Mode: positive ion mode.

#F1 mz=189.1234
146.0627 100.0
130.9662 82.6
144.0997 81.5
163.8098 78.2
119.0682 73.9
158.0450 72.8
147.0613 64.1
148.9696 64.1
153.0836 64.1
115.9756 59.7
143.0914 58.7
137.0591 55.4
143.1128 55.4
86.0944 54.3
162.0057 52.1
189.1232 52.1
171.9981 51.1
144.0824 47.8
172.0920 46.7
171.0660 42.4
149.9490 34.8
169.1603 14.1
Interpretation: Best ion formula, uncertain: C8H17N2O3+. Much of the strong signal is not assigned to this ion. Elutes at 1.0 min.

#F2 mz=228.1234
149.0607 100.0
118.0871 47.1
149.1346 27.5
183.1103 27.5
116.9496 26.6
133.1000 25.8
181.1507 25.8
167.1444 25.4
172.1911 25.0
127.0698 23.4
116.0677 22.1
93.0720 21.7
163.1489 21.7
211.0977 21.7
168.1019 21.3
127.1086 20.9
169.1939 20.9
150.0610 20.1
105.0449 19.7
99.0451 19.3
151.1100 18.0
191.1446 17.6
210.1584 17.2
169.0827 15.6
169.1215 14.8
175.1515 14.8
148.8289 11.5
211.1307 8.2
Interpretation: Best ion formula, uncertain: C11H18NO4+. Much of the strong signal is not assigned to this ion. Elutes at 1.1 min.

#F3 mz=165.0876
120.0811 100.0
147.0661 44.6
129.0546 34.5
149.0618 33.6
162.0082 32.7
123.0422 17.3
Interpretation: Unassigned. Elutes at 1.3 min.

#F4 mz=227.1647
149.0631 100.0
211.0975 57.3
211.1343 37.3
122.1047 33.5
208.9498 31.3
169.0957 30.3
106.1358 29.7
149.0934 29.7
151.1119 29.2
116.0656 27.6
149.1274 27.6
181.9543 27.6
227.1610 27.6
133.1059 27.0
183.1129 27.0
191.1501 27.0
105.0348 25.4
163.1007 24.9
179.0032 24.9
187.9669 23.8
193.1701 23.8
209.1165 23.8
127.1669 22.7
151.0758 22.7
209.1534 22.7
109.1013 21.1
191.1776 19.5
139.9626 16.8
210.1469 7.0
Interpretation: Best ion formula, uncertain: C13H23O3+. The call may need more than this one scan. Much of the strong signal is not assigned to this ion. Elutes at 1.3 min.

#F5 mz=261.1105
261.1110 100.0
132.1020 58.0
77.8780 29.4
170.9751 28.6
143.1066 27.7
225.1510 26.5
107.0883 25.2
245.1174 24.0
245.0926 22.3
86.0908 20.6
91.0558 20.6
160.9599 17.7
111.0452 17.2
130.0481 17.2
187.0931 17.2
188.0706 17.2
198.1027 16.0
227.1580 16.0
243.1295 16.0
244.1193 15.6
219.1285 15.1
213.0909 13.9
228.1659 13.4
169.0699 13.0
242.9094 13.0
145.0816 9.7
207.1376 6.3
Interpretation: Fragments with one fitting formula: 143.1066 C8H15O2+, 132.1020 C6H14NO2+. Elutes at 1.8 min.

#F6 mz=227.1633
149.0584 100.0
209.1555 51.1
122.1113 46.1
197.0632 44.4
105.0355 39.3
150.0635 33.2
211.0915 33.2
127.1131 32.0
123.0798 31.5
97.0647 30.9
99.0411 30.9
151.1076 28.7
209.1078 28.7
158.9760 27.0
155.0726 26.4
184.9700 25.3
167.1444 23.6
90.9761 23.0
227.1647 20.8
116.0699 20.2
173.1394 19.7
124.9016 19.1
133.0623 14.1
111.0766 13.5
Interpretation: Fragments with one fitting formula: 97.0647 C6H9O+. Elutes at 1.9 min.

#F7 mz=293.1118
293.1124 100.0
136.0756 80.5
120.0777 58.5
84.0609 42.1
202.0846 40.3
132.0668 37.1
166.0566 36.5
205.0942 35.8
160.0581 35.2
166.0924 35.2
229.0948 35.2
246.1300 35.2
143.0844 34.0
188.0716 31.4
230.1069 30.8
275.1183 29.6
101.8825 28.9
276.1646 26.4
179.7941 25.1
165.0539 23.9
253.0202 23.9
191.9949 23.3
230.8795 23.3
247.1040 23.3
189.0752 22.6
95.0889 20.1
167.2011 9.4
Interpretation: Neutral losses: CH2O2 + H2O to 229.0948. Fragments with one fitting formula: 136.0756 C8H10NO+. Commonly read as 136.0756 (tyrosine immonium), though other structures fit. Elutes at 2.0 min.

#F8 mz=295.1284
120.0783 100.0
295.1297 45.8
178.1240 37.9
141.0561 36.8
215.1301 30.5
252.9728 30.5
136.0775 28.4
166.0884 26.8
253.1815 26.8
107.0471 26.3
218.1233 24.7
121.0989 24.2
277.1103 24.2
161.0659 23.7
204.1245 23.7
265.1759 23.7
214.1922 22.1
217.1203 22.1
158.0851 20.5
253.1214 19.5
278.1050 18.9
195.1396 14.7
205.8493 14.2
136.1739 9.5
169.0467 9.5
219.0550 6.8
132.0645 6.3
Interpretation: Best ion formula, uncertain: C14H19N2O5+. A better scan would help confirm this. Elutes at 2.0 min.

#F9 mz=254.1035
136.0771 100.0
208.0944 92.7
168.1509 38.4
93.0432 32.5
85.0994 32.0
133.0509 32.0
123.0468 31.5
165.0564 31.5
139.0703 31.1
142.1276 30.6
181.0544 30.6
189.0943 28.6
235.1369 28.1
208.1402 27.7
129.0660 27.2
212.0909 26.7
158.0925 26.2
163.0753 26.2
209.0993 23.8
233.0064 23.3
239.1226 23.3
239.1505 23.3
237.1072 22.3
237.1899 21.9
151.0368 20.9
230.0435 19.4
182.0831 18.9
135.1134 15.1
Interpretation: Fragments with one fitting formula: 158.0925 C6H12N3O2+, 133.0509 C6H5N4+, 129.0660 C5H9N2O2+. Elutes at 2.2 min.

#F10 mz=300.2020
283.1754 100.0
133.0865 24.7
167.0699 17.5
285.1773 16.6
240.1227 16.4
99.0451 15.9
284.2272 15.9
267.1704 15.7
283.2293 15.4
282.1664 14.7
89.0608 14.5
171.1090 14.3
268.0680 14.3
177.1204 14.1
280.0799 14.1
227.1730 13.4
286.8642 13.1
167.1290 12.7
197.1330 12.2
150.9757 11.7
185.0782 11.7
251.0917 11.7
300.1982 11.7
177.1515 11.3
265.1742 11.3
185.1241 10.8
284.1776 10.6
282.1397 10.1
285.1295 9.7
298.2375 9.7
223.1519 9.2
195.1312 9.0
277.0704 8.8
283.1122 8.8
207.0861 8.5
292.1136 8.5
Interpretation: Neutral losses: NH3 to 283.1754. Fragments with one fitting formula: 167.1290 C8H15N4+. Elutes at 2.2 min.

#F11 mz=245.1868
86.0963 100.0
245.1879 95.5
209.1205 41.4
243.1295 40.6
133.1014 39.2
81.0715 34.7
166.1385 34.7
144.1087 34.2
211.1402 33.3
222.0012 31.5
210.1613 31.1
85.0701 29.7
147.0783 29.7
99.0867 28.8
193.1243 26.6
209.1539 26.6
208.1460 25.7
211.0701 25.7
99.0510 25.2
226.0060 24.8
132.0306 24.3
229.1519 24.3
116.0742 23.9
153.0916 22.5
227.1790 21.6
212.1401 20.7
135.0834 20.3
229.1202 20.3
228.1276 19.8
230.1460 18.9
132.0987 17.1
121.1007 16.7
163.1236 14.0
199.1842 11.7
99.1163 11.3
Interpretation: Fragments with one fitting formula: 121.1007 C9H13+, 99.1163 C7H15+, 86.0963 C5H12N+. Commonly read as 86.0963 (leucine or isoleucine immonium), though other structures fit. Elutes at 2.3 min.

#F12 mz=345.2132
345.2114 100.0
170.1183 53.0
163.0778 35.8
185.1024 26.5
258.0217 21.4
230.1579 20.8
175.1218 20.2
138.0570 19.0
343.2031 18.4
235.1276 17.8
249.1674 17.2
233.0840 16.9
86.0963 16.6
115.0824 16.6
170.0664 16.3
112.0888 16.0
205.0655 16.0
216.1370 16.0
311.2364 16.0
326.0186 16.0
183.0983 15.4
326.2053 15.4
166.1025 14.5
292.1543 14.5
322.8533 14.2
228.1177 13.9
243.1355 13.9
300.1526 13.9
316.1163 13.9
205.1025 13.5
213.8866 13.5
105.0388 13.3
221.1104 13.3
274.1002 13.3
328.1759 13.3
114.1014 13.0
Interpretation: Fragments with one fitting formula: 170.1183 C9H16NO2+, 86.0963 C5H12N+. Commonly read as 86.0963 (leucine or isoleucine immonium), though other structures fit. Elutes at 2.4 min.

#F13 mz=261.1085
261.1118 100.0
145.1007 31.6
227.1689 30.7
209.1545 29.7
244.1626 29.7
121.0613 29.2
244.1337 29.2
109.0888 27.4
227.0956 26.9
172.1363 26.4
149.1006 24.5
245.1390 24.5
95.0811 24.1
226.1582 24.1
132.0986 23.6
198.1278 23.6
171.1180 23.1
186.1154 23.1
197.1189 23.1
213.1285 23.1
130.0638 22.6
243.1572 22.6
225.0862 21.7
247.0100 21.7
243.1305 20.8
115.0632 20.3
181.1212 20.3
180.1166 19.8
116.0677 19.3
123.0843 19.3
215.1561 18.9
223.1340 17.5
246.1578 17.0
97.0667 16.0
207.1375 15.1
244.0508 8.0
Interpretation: Neutral losses: 2 H2O to 225.0862. Fragments with one fitting formula: 145.1007 C11H13+. Elutes at 2.5 min.

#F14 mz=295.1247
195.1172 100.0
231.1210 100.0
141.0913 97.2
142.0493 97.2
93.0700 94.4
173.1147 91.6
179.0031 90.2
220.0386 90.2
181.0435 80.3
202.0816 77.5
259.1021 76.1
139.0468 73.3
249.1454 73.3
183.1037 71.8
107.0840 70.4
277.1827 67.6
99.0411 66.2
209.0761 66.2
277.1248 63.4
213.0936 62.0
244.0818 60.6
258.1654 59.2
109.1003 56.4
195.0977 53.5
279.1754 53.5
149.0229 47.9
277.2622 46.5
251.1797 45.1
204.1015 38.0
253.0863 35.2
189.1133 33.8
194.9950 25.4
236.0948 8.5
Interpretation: Neutral losses: 2 H2O to 259.1021. Fragments with one fitting formula: 142.0493 C6H8NO3+, 93.0700 C7H9+. Elutes at 2.9 min.

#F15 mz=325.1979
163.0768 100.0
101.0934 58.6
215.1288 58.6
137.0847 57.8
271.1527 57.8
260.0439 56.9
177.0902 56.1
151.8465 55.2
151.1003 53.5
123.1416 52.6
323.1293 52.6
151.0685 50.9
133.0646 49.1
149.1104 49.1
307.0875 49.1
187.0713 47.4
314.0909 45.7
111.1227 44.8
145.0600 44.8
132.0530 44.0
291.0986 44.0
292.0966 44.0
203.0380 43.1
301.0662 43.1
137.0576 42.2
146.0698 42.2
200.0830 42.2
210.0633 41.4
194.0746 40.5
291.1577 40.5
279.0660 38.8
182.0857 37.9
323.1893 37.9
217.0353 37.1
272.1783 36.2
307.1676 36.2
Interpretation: Unassigned. Elutes at 3.1 min.

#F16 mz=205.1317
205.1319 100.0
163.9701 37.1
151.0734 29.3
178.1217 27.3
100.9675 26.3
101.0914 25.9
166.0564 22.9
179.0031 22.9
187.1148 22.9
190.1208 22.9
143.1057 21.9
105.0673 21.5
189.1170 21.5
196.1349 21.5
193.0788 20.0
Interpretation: Ion formula C10H18N2NaO+; adduct and structure open. This ion alone may not settle the call. Much of the strong signal is not assigned to this ion. Elutes at 3.3 min.

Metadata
Species: Homo sapiens
Acquired on: maXis
Study design: Skin swabs from a single volunteer were collected at psoriasis lesions and at nearby healthy skin to compare skin metabolites. The design is a pilot observational comparison of lesional versus healthy skin, with blanks and empty swabs.
Sample: extract: ethanol-water (1:1); material: skin swab; clinical group: healthy; method: C18 reverse phase, ESI positive, maXis
Data set: Metabolites of psoriasis vs healthy skin Pilot study
